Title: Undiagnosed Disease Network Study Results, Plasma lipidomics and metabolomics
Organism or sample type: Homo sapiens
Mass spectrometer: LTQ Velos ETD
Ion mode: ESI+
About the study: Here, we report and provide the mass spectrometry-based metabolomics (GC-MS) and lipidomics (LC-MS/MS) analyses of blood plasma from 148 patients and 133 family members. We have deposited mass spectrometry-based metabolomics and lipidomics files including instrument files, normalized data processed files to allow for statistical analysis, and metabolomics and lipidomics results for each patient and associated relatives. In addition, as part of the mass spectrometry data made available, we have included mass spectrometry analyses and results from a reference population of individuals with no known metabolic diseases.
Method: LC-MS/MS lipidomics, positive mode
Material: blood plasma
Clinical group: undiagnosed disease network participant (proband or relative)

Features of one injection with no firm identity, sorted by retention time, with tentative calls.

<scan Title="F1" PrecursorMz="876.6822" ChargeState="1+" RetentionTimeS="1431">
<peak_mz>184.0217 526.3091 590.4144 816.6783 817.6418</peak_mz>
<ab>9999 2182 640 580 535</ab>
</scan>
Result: Tentative composition C52H95NO7P+. This scan alone may not settle the call. Much of the strong signal is not assigned to this ion.

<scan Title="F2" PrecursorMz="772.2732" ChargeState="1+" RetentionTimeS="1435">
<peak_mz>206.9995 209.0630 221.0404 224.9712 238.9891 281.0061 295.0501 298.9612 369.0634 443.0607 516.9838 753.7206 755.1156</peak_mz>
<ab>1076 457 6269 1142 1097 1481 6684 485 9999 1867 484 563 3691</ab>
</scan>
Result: Reads as siloxane background ion. This scan alone may not settle the call.

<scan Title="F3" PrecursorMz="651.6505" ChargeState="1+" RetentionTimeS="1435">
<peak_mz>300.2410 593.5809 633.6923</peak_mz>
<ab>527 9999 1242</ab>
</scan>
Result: Reads as inorganic or metal-containing ion. This scan alone may not settle the call.

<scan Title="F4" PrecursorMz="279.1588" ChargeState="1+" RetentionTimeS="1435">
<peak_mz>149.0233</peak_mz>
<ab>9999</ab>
<annotation>"C8H5O3+"</annotation>
</scan>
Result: Likely formula C16H22O4 ([M+H]+, ion C16H23O4+). Likely class: Benzene and substituted derivatives.
Chance of each structure for C16H22O4 [M+H]+: 0.29 Dibutyl phthalate, CCCCOC(=O)c1ccccc1C(=O)OCCCC | 0.08 Diisobutyl phthalate, CC(C)COC(=O)c1ccccc1C(=O)OCC(C)C | 0.06 Octyl hydrogen phthalate, CCCCCCCCOC(=O)c1ccccc1C(=O)O | 0.57 other

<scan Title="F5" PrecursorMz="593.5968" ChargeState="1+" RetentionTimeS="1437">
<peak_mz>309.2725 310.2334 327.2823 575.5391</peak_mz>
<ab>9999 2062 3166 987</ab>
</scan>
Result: Tentative composition C38H77N2O2+. This scan alone may not settle the call. Much of the strong signal is not assigned to this ion.

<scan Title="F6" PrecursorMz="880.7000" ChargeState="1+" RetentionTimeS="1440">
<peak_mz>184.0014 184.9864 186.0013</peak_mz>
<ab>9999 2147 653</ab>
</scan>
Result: A weak lead: PC O-44:5, C52H96NO7P, [M+H]+. What was isolated is the M+2 isotope of that ion.

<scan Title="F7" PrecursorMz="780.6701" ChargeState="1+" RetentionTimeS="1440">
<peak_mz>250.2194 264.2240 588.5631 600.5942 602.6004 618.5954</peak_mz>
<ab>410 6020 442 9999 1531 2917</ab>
<annotation>"" "" "" "C37H78NO4+" "" "C44H76N+"</annotation>
</scan>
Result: Likely formula C47H91NO8 ([M+H-H2O]+, ion C47H90NO7+). Likely class: Sphingolipids. This scan alone may not settle the call.

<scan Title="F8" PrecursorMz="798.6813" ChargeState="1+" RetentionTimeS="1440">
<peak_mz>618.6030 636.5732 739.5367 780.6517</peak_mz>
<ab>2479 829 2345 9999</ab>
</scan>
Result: Ion formula C47H92NO8+; adduct and structure open. This scan alone may not settle the call.
